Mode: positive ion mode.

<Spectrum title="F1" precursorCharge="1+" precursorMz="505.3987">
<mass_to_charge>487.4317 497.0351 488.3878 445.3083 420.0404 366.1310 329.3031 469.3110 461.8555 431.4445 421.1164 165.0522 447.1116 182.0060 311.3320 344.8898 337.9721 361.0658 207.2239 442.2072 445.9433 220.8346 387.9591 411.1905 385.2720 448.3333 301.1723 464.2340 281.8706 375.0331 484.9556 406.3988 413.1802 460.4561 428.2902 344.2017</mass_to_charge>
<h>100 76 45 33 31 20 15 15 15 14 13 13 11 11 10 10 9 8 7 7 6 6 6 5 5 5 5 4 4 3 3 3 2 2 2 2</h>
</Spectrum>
Ion formula probably C30H53N2O4+. A better scan would help confirm this. Some main peaks are unassigned, so the spectrum may be mixed. Elutes at 943 s.

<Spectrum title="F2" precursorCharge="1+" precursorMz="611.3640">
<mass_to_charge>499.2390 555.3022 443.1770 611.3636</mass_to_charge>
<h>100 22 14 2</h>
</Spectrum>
Ion formula probably C40H52O3P+. Class: Benzene and substituted derivatives. Estimated probability 0.66. Elutes at 945 s.
Candidates for C40H51O3P [M+H]+, with the chance of each: 10% CC(C)(C)c1ccc(OP(Oc2ccc(-c3ccccc3)cc2)Oc2ccc(C(C)(C)C)cc2C(C)(C)C)c(C(C)(C)C)c1 (in silico); 90% not listed
Peaks: 443.1770 C28H28O3P+ loss of C12H24; 499.2390 C32H36O3P+ loss of C8H16; 555.3022 C36H44O3P+ loss of C4H8; 611.3636 C40H52O3P+ precursor

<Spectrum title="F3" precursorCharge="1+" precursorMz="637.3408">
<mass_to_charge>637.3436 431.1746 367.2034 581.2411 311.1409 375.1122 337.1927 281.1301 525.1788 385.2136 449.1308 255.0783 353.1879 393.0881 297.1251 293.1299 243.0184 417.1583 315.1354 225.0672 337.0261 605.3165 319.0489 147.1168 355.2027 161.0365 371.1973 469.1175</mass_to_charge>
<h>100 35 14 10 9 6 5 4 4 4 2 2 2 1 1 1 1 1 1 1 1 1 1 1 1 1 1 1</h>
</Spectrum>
Tentative formulas, best first: C34H55O7P2+ (80% of fragment height). Top candidate: [M+H]+ of C34H54O7P2. Assuming C34H55O7P2+: fragments: 431.1746 C20H33O6P2+, 375.1122 C16H25O6P2+, 367.2034 C20H32O4P+, 353.1879 C19H30O4P+, 337.1927 C19H30O3P+, 311.1409 C16H24O4P+, 281.1301 C15H22O3P+, 255.0783 C12H16O4P+. Elutes at 946 s.

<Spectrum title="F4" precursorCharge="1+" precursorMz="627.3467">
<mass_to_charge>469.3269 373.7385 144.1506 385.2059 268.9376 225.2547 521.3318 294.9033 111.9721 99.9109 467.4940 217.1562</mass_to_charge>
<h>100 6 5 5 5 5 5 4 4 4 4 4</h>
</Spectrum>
Tentative formulas, best first: C31H51N2O11+ (50% of fragment height). Elutes at 952 s.

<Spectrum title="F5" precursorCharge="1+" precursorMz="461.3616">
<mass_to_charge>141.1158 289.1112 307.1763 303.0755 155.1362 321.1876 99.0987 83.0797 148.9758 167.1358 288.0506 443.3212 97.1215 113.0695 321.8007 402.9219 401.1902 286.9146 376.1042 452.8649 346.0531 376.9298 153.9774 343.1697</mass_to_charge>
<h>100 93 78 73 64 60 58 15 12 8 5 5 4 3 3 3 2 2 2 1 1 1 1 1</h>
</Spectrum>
Ion formula C29H49O4+; adduct and structure open. A better scan would help confirm this. Some main peaks are unassigned, so the spectrum may be mixed. Elutes at 960 s.

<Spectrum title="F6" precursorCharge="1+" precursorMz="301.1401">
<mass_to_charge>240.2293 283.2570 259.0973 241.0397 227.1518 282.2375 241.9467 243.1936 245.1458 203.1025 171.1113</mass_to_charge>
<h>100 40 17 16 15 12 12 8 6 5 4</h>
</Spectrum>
Ion formula C16H22NaO4+; adduct and structure open. This ion alone may not settle the call. Elutes at 960 s.

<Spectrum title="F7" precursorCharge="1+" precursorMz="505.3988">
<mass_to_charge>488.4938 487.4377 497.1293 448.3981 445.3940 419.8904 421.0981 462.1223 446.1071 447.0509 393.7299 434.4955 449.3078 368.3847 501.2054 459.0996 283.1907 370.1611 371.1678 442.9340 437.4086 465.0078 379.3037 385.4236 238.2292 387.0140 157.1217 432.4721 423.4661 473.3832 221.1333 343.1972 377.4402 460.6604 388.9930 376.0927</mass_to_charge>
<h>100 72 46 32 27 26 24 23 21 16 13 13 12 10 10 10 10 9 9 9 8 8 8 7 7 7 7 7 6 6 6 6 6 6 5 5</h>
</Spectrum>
Ion formula probably C30H53N2O4+. A better scan would help confirm this. Some main peaks are unassigned, so the spectrum may be mixed. Elutes at 963 s.

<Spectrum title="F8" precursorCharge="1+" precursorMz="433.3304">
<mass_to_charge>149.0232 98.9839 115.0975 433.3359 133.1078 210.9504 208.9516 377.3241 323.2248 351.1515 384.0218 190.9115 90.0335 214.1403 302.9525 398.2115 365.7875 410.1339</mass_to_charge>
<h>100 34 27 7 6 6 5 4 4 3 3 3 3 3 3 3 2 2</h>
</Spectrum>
Ion formula probably C27H45O4+. Estimated probability 0.58. Elutes at 972 s.
Candidates for C27H44O4 [M+H]+, with the chance of each: 10% 2-O-decyl 1-O-nonyl benzene-1,2-dicarboxylate, CCCCCCCCCCOC(=O)c1ccccc1C(=O)OCCCCCCCCC; 90% not listed
Peaks: 149.0232 C8H5O3+; 433.3359 C27H45O4+ precursor

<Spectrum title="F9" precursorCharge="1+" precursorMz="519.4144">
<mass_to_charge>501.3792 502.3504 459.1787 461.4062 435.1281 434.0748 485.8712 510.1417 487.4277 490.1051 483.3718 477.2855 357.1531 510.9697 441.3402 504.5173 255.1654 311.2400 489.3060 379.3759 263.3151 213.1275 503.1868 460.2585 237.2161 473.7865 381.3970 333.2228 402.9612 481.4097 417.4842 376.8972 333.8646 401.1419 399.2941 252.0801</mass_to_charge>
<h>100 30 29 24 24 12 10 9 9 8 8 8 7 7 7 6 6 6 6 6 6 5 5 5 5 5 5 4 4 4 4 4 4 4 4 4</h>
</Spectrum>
Ion formula probably C31H55N2O4+. A better scan would help confirm this. Elutes at 979 s.

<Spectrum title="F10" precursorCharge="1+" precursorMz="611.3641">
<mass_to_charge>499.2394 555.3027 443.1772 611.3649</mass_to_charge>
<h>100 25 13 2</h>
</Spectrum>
Ion formula probably C40H52O3P+. Class: Benzene and substituted derivatives. Estimated probability 0.66. Elutes at 985 s.
Candidates for C40H51O3P [M+H]+, with the chance of each: 10% CC(C)(C)c1ccc(OP(Oc2ccc(-c3ccccc3)cc2)Oc2ccc(C(C)(C)C)cc2C(C)(C)C)c(C(C)(C)C)c1 (in silico); 90% not listed
Peaks: 443.1772 C28H28O3P+ loss of C12H24; 499.2394 C32H36O3P+ loss of C8H16; 555.3027 C36H44O3P+ loss of C4H8; 611.3649 C40H52O3P+ precursor

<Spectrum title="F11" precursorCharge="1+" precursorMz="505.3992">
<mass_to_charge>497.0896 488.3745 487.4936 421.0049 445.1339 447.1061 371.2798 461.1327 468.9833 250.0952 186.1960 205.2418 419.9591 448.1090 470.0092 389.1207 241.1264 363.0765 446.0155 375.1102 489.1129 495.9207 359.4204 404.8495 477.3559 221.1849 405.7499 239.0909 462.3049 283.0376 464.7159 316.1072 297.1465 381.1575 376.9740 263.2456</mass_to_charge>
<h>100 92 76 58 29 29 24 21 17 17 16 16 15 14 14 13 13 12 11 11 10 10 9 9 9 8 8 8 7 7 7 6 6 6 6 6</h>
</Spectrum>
Ion formula probably C30H53N2O4+. A better scan would help confirm this. Some main peaks are unassigned, so the spectrum may be mixed. Elutes at 987 s.

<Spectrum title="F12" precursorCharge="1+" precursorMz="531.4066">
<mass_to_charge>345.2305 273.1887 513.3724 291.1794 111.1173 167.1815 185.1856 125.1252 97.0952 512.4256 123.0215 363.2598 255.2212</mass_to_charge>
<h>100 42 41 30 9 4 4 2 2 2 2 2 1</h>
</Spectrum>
Ion formula probably C30H59O5S+. A better scan would help confirm this. Some main peaks are unassigned, so the spectrum may be mixed. Elutes at 991 s.

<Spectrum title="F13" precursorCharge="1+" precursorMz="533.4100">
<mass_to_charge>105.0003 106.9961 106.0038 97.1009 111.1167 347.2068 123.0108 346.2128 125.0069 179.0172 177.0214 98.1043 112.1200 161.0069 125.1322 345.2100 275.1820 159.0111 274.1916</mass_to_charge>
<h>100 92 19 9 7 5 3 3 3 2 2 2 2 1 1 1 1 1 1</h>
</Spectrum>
By mass alone: 111.1167 C8H15+, 97.1009 C7H13+. Elutes at 994 s.

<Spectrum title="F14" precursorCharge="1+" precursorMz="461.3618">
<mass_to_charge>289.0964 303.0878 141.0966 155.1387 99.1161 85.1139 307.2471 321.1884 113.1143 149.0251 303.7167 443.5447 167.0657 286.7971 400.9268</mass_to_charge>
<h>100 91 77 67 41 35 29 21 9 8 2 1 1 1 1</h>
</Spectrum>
Ion formula C29H49O4+; adduct and structure open. A better scan would help confirm this. Some main peaks are unassigned, so the spectrum may be mixed. Elutes at 1005 s.

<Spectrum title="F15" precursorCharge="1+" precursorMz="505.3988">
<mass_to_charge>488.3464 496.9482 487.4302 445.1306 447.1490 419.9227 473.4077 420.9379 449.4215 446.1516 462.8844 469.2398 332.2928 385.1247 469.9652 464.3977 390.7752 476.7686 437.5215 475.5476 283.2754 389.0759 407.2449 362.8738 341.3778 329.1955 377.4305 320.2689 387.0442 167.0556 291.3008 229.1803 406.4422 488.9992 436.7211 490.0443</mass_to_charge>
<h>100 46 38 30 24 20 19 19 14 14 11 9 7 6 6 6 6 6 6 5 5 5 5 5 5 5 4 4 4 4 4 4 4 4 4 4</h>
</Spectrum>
Ion formula probably C30H53N2O4+. A better scan would help confirm this. Some main peaks are unassigned, so the spectrum may be mixed. Elutes at 1007 s.

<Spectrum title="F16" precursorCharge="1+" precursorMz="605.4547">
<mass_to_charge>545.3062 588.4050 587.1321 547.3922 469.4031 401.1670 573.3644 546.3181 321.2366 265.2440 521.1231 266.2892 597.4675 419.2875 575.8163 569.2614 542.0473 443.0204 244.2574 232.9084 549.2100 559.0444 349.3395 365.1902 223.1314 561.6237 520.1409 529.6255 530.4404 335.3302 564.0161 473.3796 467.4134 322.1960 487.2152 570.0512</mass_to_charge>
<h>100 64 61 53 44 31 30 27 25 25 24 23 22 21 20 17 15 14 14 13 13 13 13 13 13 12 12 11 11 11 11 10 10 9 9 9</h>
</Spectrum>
Ion formula probably C40H61O4+. Elutes at 1012 s.

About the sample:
MS platform: LTQ Velos ETD
Sample: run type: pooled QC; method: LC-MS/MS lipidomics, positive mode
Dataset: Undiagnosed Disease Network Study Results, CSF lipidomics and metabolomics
